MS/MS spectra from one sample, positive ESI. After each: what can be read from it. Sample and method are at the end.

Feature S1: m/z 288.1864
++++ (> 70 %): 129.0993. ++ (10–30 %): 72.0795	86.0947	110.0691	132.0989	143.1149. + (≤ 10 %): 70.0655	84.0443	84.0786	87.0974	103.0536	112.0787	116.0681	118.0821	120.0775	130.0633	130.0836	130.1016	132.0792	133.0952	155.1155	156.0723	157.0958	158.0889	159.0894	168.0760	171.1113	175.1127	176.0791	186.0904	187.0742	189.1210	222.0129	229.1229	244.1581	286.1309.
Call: By mass alone: 86.0947 C5H12N+, 72.0795 C4H10N+. No formula scored well. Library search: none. tR 3.1 min.

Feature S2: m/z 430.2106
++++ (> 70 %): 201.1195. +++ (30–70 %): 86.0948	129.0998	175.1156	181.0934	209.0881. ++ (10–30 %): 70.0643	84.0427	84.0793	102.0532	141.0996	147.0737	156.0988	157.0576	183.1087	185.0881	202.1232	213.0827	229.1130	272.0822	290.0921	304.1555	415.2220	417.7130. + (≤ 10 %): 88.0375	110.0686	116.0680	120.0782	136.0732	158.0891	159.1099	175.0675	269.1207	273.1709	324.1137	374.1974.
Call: By mass alone: 102.0532 C4H8NO2+, 88.0375 C3H6NO2+, 86.0948 C5H12N+, 84.0793 C5H10N+, 70.0643 C4H8N+. No formula scored well. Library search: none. tR 3.1 min.

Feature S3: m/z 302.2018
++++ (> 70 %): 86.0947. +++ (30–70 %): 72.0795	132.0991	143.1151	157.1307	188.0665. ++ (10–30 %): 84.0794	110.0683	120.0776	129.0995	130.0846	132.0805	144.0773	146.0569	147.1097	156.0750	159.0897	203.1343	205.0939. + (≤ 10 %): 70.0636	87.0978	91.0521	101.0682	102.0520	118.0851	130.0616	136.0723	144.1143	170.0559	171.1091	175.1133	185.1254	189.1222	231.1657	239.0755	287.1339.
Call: By mass alone: 118.0851 C5H12NO2+, 86.0947 C5H12N+, 84.0794 C5H10N+, 72.0795 C4H10N+, 70.0636 C4H8N+. No formula scored well. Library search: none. tR 3.1 min.

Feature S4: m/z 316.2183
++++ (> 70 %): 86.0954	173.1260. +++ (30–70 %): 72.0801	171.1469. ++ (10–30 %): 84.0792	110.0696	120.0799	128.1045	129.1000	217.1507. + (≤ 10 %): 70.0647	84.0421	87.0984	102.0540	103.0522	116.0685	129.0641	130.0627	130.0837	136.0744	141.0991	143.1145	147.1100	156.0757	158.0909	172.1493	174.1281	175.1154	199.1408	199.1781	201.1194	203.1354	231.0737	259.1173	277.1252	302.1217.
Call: By mass alone: 86.0954 C5H12N+, 84.0792 C5H10N+, 72.0801 C4H10N+, 70.0647 C4H8N+. No formula scored well. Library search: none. tR 3.0 min.

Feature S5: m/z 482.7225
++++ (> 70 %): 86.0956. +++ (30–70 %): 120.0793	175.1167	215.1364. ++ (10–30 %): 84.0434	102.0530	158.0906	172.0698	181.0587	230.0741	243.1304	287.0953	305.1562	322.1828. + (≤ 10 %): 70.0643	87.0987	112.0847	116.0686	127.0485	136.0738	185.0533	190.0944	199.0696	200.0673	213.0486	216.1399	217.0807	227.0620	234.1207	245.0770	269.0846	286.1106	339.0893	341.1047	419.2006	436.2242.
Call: By mass alone: 172.0698 C6H10N3O3+, 86.0956 C5H12N+, 70.0643 C4H8N+. No formula scored well. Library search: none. tR 2.9 min.

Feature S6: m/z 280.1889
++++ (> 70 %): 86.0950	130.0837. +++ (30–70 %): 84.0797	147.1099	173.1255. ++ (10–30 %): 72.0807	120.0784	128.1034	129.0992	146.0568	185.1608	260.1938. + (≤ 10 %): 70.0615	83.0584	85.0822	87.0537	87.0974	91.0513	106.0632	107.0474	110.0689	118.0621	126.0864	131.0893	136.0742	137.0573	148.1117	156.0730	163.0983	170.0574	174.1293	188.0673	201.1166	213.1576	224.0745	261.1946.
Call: Best ion formula, uncertain: C14H27NNaO3+. This ion alone may not settle the call. Much of the strong signal is not assigned to this ion. tR 3.1 min.

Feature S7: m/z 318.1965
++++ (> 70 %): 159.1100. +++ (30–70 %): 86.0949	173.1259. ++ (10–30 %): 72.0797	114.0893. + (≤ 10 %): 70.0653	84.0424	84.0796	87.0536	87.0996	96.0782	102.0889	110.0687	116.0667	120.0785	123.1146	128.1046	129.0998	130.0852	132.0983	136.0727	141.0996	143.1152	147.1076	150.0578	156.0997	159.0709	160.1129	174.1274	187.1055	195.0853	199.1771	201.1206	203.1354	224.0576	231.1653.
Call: By mass alone: 86.0949 C5H12N+, 72.0797 C4H10N+. No formula scored well. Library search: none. tR 3.1 min.

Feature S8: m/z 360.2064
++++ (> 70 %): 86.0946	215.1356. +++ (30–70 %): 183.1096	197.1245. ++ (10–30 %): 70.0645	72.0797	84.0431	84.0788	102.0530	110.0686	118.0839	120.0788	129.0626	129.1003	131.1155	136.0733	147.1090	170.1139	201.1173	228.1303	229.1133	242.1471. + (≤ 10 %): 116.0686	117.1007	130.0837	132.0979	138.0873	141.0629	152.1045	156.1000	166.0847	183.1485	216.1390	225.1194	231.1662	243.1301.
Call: By mass alone: 117.1007 C5H13N2O+, 86.0946 C5H12N+, 72.0797 C4H10N+, 70.0645 C4H8N+. No formula scored well. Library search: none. tR 3.1 min.

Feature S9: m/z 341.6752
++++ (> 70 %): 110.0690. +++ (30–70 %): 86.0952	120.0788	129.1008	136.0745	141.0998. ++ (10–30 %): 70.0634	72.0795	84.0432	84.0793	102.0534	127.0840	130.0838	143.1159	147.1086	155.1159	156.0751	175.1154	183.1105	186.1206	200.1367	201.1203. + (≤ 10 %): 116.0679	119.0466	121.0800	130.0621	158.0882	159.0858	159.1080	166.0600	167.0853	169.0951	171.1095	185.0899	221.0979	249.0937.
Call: By mass alone: 102.0534 C4H8NO2+, 86.0952 C5H12N+, 84.0793 C5H10N+, 72.0795 C4H10N+, 70.0634 C4H8N+. No formula scored well. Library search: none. tR 3.0 min.

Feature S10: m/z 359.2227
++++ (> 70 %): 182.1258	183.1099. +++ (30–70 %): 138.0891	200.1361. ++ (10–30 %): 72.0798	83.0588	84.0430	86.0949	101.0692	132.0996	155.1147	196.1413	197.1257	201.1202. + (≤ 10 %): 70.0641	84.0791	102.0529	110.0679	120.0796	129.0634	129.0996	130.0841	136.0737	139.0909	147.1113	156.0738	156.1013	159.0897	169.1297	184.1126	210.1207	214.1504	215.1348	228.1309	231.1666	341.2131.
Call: By mass alone: 101.0692 C4H9N2O+, 86.0949 C5H12N+, 72.0798 C4H10N+. No formula scored well. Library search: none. tR 3.0 min.

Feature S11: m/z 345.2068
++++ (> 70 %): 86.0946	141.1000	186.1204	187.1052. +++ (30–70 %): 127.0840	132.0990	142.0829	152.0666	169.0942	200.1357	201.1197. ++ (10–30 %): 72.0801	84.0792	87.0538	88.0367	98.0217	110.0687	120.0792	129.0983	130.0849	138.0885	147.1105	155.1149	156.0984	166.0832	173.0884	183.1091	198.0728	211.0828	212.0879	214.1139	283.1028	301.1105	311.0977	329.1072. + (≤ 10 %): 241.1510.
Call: By mass alone: 87.0538 C3H7N2O+, 84.0792 C5H10N+, 72.0801 C4H10N+. No formula scored well. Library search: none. tR 3.1 min.

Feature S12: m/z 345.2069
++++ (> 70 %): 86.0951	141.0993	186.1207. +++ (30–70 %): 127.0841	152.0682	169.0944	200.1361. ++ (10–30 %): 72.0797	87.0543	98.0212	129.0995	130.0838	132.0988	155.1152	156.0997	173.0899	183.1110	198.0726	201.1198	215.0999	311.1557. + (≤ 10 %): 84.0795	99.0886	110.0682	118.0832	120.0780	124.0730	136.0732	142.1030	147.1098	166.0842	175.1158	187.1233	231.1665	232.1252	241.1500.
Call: By mass alone: 87.0543 C3H7N2O+, 86.0951 C5H12N+, 84.0795 C5H10N+, 72.0797 C4H10N+. No formula scored well. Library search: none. tR 3.0 min.

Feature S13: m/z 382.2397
++++ (> 70 %): 110.0695 [C5H8N3+]. +++ (30–70 %): 178.1313	223.1522. ++ (10–30 %): 251.1470. + (≤ 10 %): 83.0595	86.0952 [C5H12N+]	93.0431	95.0589	111.0723	136.0744	138.0642	166.0582	179.1344	206.1259	224.1553	234.1208	245.1831	252.1495	269.1579	346.2185	382.2393.
Call: [M+H]+ of C18H31N5O4; a weak lead is CCC(C)C(N)C(=O)NC(Cc1cnc[nH]1)C(=O)NC(CC(C)C)C(=O)O or something close to it. tR 2.9 min.
Structure candidates for C18H31N5O4 [M+H]+, most likely first: CC(C)CC(N)C(=O)NC(Cc1cnc[nH]1)C(=O)NC(CC(C)C)C(=O)O, p=0.15; CCC(C)C(NC(=O)C(Cc1cnc[nH]1)NC(=O)C(N)CC(C)C)C(=O)O, p=0.09; CCC(C)C(N)C(=O)NC(Cc1cnc[nH]1)C(=O)NC(CC(C)C)C(=O)O, p=0.05; CCC(C)C(N)C(=O)NC(Cc1cnc[nH]1)C(=O)NC(C(=O)O)C(C)CC, p=0.04; other, p=0.67

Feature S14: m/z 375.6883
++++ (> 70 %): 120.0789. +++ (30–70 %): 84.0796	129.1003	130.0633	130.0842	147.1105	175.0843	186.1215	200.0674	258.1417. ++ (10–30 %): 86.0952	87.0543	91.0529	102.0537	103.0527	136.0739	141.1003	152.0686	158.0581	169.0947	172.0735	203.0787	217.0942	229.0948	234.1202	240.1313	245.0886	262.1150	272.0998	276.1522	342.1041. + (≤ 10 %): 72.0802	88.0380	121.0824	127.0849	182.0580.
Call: By mass alone: 102.0537 C4H8NO2+, 88.0380 C3H6NO2+, 87.0543 C3H7N2O+, 86.0952 C5H12N+, 84.0796 C5H10N+, 72.0802 C4H10N+. No formula scored well. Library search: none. tR 2.9 min.

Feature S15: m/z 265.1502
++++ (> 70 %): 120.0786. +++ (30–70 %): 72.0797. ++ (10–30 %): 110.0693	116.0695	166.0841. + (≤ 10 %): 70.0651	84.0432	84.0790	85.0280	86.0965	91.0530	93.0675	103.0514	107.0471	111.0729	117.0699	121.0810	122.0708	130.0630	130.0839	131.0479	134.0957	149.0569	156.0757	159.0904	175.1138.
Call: By mass alone: 116.0695 C5H10NO2+, 72.0797 C4H10N+. No formula scored well. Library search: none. tR 3.0 min.

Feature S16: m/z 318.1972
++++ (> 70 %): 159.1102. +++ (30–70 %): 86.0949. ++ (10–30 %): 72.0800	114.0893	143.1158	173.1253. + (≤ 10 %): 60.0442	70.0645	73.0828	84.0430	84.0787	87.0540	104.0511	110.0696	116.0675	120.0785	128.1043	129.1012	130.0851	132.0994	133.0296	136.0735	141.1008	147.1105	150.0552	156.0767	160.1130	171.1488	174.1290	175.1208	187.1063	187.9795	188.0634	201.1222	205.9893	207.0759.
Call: By mass alone: 86.0949 C5H12N+, 72.0800 C4H10N+. No formula scored well. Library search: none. tR 3.0 min.

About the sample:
Sample origin: Mus musculus
Acquired on: maXis
Preparation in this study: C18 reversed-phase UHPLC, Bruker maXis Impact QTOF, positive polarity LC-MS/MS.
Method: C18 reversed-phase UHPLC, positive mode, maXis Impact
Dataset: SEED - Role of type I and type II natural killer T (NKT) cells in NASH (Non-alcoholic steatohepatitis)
